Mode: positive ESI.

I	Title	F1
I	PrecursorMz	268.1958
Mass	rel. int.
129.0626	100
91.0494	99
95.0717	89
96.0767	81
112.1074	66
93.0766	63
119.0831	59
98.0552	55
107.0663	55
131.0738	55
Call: No confident match or formula. It comes off at 767 s.

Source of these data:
Organism: Bacillus velezensis
Acquired on: micrOTOF-Q II
Preparation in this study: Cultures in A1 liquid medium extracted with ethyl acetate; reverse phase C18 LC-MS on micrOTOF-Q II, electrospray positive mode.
Extract: ethyl acetate
Material: bacterial culture extract
Medium: A1 liquid medium
Method: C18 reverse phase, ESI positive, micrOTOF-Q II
Insecticidal activity class: C
Title: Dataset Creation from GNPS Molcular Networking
